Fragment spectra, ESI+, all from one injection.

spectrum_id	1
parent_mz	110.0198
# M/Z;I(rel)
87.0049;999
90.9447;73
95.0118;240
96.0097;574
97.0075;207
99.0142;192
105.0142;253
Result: Reads as magnesium adduct ion (MgC2H7O2Na+). A better scan would help confirm this. Confidence 0.80. RT = 10.5 min

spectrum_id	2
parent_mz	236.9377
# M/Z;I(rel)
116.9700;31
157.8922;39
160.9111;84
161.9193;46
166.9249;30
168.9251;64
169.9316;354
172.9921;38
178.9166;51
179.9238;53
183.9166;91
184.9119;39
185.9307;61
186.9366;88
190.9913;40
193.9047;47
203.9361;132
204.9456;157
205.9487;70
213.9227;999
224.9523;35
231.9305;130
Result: Reads as inorganic or metal-containing ion. Confidence 0.80. RT = 10.5 min

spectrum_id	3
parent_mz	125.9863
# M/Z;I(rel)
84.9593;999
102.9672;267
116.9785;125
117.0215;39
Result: Reads as inorganic or metal-containing ion. Confidence 0.80. RT = 10.6 min

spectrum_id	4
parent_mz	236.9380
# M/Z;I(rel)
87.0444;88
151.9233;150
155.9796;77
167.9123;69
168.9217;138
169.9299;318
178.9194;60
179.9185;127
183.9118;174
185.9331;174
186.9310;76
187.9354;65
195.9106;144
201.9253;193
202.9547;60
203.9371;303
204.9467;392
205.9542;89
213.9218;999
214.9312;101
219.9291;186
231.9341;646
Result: Reads as inorganic or metal-containing ion. Confidence 0.80. RT = 10.6 min

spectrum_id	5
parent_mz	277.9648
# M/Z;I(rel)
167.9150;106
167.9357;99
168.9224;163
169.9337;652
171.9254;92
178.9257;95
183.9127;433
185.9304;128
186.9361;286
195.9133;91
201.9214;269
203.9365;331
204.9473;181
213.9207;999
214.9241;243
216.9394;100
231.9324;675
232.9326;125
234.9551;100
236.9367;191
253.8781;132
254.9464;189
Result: Reads as inorganic or metal-containing ion. Confidence 0.80. RT = 10.6 min

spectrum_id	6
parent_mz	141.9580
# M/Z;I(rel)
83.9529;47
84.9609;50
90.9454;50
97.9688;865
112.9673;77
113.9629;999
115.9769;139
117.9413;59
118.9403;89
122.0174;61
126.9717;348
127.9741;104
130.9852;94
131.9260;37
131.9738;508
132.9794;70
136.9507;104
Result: Reads as inorganic or metal-containing ion. Confidence 0.80. RT = 10.6 min

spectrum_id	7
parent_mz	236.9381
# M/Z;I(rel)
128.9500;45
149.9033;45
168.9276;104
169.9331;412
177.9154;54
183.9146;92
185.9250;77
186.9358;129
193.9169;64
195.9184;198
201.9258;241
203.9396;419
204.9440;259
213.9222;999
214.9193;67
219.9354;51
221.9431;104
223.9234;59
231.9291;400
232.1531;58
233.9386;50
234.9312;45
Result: Reads as inorganic or metal-containing ion. Confidence 0.80. RT = 10.6 min

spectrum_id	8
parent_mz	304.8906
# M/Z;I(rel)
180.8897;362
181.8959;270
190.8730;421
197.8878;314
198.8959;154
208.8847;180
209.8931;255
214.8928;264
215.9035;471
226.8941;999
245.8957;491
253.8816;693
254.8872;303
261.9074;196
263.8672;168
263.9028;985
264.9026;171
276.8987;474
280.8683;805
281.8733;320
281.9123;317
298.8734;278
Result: Reads as inorganic or metal-containing ion. Confidence 0.80. RT = 10.6 min

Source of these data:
Sample origin: Homo sapiens
Mass spectrometer: maXis
Extract: 90% ethanol-water
Material: feces (swab extract)
Title: AMG Veg 500 09222016
Keywords: fecal, American Gut, plant eaters
